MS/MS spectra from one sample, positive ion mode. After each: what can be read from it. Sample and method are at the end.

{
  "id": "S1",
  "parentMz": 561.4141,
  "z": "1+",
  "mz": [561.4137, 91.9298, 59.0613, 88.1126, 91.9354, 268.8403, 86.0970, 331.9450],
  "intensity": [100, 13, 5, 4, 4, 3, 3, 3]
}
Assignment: Small ions: 88.1126 C5H14N+, 86.0970 C5H12N+, 59.0613 C2H7N2+. It comes off at 5.7 min.

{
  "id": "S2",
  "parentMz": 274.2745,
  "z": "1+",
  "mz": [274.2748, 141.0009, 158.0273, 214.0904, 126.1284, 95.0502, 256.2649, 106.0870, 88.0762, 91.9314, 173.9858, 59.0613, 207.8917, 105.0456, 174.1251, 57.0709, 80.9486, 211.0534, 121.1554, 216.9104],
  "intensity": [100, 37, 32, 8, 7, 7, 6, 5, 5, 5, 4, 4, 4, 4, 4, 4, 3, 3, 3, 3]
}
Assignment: The ion is C16H36NO2+. It comes off at 5.8 min.

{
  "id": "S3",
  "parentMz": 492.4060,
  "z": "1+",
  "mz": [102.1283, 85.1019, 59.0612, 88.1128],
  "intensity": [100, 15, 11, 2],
  "annotation": ["", "C6H13+", "", ""]
}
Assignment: Ion formula probably C30H54NO4+. It comes off at 5.8 min.

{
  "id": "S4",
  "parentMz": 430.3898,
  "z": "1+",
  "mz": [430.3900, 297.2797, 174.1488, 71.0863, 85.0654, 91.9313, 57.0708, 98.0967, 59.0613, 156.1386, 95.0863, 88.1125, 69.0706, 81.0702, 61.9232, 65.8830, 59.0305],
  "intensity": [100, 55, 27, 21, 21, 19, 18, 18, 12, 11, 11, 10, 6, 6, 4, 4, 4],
  "annotation": ["C25H52NO4+ precursor", "C19H37O2+", "C9H20NO2+", "C5H11+", "C5H9O+", "", "C4H9+", "C6H12N+", "", "C9H18NO+", "C7H11+", "C5H14N+", "C5H9+", "C6H9+", "", "", ""]
}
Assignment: Ion formula probably C25H52NO4+. It comes off at 5.8 min.

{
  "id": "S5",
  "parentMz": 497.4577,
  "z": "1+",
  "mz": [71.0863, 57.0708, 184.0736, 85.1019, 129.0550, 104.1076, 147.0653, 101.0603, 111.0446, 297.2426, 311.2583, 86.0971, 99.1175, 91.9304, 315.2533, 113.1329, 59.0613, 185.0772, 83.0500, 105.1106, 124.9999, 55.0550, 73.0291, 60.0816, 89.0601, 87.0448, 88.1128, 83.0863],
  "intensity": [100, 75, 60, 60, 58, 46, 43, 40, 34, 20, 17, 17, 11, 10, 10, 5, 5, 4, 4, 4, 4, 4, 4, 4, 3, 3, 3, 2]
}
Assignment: Small ions: 104.1076 C5H14NO+, 99.1175 C7H15+, 86.0971 C5H12N+, 85.1019 C6H13+, 71.0863 C5H11+, 57.0708 C4H9+. It comes off at 5.8 min.

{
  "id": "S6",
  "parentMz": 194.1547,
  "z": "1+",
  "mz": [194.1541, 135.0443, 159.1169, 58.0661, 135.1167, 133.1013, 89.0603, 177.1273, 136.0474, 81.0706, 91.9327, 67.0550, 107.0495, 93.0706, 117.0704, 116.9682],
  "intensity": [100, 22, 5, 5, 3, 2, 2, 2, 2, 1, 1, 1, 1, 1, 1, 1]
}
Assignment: Ion C12H20NO+, likely [M+H]+ of C12H19NO; structure open. It comes off at 5.8 min.

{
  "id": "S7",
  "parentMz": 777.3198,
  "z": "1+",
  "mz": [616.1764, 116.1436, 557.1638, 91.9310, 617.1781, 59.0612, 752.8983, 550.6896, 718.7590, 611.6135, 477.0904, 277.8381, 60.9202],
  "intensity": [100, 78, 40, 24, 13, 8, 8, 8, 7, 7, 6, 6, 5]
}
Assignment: Small ions: 116.1436 C7H18N+, 59.0612 C2H7N2+. It comes off at 5.8 min.

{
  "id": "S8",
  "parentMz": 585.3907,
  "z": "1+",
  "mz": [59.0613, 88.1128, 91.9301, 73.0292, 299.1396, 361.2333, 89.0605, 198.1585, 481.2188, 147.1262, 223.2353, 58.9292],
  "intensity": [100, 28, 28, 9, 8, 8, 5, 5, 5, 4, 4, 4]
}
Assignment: Tentative formulas, best first: C34H53N2O6+ (68% of fragment height). Small ions: 89.0605 C4H9O2+, 88.1128 C5H14N+, 73.0292 C3H5O2+, 59.0613 C2H7N2+. It comes off at 5.9 min.

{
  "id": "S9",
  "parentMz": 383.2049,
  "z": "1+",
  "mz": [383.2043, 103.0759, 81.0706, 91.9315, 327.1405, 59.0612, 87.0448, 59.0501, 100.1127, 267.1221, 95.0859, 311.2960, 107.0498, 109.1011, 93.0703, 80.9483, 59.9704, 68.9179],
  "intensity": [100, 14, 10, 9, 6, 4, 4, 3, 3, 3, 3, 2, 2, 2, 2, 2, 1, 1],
  "annotation": ["C18H32NaO7+ precursor", "C5H11O2+ (*C(=O)OCCCC)", "C6H9+", "", "C14H24NaO7+", "", "C4H7O2+", "C3H7O+", "", "C12H20NaO5+", "C7H11+", "", "C7H7O+", "C8H13+", "C7H9+", "", "", ""]
}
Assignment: [M+Na]+ of C18H32O7, probably Tributyl citrate, CCCCOC(=O)CC(O)(CC(=O)OCCCC)C(=O)OCCCC. Class: Carboxylic acids and derivatives. Another ion of the same compound would help confirm this. It comes off at 5.9 min.

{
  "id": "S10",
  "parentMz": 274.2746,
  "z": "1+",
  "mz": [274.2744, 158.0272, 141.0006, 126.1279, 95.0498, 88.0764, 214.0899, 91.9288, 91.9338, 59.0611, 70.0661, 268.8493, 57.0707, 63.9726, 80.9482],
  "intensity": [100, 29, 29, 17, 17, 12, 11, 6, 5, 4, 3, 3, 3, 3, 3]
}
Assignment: The ion is C16H36NO2+. It comes off at 5.9 min.

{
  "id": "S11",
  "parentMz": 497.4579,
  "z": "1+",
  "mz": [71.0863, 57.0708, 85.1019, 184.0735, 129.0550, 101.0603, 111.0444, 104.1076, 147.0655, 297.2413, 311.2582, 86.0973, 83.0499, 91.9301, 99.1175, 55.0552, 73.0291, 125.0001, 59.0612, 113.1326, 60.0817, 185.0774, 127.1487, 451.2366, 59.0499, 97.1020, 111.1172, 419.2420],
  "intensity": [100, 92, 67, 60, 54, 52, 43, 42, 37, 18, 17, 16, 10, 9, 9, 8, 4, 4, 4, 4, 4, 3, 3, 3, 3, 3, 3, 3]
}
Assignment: Small ions: 104.1076 C5H14NO+, 99.1175 C7H15+, 86.0973 C5H12N+, 85.1019 C6H13+, 71.0863 C5H11+, 57.0708 C4H9+, 55.0552 C4H7+. It comes off at 5.9 min.

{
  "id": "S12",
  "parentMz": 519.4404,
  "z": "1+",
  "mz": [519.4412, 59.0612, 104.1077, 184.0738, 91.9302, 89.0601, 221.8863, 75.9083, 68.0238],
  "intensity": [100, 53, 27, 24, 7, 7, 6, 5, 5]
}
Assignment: Small ions: 104.1077 C5H14NO+, 89.0601 C4H9O2+, 68.0238 C2H2N3+, 59.0612 C2H7N2+. It comes off at 6.0 min.

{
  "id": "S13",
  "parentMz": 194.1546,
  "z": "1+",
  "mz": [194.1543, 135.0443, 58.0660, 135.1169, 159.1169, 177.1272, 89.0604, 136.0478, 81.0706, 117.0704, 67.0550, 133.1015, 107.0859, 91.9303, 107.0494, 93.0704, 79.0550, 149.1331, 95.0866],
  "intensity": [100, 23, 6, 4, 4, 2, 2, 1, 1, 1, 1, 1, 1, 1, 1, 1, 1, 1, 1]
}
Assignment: Ion C12H20NO+, likely [M+H]+ of C12H19NO; structure open. It comes off at 6.0 min.

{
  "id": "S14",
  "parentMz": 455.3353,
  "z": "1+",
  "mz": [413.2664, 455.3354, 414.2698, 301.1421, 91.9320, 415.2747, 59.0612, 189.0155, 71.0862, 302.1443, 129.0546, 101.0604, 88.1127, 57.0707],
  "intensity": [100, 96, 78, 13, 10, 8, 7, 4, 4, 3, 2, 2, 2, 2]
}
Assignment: Ion formula probably C24H48NaO6+. Another ion of the same compound would help confirm this. Much of the strong signal is not assigned to this ion. It comes off at 6.0 min.

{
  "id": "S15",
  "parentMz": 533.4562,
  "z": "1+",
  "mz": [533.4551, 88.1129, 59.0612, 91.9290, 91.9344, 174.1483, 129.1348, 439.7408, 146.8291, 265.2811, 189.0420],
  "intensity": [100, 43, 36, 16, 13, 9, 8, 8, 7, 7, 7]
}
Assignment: Ion formula probably C32H62NaO4+. Another ion of the same compound would help confirm this. Much of the strong signal is not assigned to this ion. It comes off at 6.0 min.

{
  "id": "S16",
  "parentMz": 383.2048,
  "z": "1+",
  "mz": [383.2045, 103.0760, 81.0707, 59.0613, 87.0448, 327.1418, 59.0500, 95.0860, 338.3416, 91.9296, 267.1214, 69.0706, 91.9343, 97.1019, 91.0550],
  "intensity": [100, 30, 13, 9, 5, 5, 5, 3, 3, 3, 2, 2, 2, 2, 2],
  "annotation": ["C18H32NaO7+ precursor", "C5H11O2+ (*C(=O)OCCCC)", "C6H9+", "", "C4H7O2+", "C14H24NaO7+", "C3H7O+", "C7H11+", "", "", "C12H20NaO5+", "C5H9+", "", "C7H13+", "C7H7+"]
}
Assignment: [M+Na]+ of C18H32O7, probably Tributyl citrate, CCCCOC(=O)CC(O)(CC(=O)OCCCC)C(=O)OCCCC. This scan alone may not settle the call. It comes off at 6.0 min.
Chance of each structure for C18H32O7 [M+Na]+: Tributyl citrate, CCCCOC(=O)CC(O)(CC(=O)OCCCC)C(=O)OCCCC (71%) | none of these (29%)

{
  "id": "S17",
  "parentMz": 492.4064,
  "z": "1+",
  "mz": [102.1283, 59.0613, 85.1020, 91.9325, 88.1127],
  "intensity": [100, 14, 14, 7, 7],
  "annotation": ["C6H16N+", "", "C6H13+", "", "C5H14N+"]
}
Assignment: Ion formula probably C30H54NO4+. It comes off at 6.1 min.

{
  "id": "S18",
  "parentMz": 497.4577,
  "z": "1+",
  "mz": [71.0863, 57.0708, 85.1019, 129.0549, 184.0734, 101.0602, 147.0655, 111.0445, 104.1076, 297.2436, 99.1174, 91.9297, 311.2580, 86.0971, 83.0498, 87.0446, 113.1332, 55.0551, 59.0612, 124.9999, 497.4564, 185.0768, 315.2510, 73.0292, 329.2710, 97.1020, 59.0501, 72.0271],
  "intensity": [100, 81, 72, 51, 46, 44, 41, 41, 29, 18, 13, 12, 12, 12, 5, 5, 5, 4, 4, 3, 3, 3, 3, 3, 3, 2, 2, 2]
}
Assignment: Small ions: 104.1076 C5H14NO+, 99.1174 C7H15+, 86.0971 C5H12N+, 85.1019 C6H13+, 71.0863 C5H11+, 57.0708 C4H9+. It comes off at 6.1 min.

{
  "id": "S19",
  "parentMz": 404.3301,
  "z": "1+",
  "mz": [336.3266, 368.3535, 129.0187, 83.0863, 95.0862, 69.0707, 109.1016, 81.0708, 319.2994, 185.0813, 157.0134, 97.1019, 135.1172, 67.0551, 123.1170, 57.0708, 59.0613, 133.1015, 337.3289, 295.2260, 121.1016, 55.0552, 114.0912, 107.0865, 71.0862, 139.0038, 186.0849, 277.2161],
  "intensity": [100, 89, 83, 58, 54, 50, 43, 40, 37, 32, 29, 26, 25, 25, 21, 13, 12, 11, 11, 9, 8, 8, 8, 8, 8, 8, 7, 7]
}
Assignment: Losses from the precursor: HCl to 368.3535. Small ions: 135.1172 C10H15+, 133.1015 C10H13+, 123.1170 C9H15+, 121.1016 C9H13+, 109.1016 C8H13+, 107.0865 C8H11+, 97.1019 C7H13+, 95.0862 C7H11+, 83.0863 C6H11+, 81.0708 C6H9+, 71.0862 C5H11+, 69.0707 C5H9+, 67.0551 C5H7+, 59.0613 C2H7N2+, 57.0708 C4H9+, 55.0552 C4H7+. It comes off at 6.1 min.

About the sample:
Sample origin: Homo sapiens
Acquired on: Q-Exactive
Preparation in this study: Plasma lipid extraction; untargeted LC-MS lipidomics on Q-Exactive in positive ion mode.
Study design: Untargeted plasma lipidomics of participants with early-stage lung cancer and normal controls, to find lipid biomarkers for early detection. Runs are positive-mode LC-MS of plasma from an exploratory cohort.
Clinical group: early-stage lung cancer
Method: positive mode LC-MS, Q-Exactive
Material: plasma
Dataset: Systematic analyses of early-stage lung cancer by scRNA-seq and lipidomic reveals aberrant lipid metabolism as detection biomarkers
